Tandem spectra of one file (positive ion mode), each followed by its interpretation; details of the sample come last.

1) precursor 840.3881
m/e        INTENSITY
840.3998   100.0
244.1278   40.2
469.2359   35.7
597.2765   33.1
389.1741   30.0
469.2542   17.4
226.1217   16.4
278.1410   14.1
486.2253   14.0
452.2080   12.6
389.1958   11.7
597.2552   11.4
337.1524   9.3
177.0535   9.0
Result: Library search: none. No formula scored well. RT 6.3 min.

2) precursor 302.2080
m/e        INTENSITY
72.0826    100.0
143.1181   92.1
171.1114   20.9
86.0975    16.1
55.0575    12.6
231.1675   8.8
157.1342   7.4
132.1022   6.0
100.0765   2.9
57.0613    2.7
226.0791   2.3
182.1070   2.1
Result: Ion formula probably C14H28N3O4+. The call may need more than this one scan. RT 6.3 min.

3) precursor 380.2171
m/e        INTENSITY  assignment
136.0758   100.0      C8H10NO+
235.1417   72.3
91.0544    21.9       C7H7+
263.1434   21.4       C17H17N3+•
72.0830    20.7
119.0463   9.7        C3H7N2O3+
120.0789   9.4
380.2195   8.4        C19H30N3O5+ precursor
206.0885   6.2
195.1160   6.0        C15H15+
217.1512   5.4
121.0848   5.4
118.0748   5.4
190.1285   5.1
Result: [M+H]+ of C19H29N3O5; a weak lead is Tyr-Val-Val, CC(C)C(NC(=O)C(NC(=O)C(N)Cc1ccc(O)cc1)C(C)C)C(=O)O or something close to it. RT 6.3 min.
Structure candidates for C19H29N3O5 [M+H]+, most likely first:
- Tyr-Val-Val, CC(C)C(NC(=O)C(NC(=O)C(N)Cc1ccc(O)cc1)C(C)C)C(=O)O 35%
- not listed 65%

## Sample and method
Source given for the study: vinegar
Instrument: Agilent 5977B,  TripleTOF5600
Material: commercial vinegar
Data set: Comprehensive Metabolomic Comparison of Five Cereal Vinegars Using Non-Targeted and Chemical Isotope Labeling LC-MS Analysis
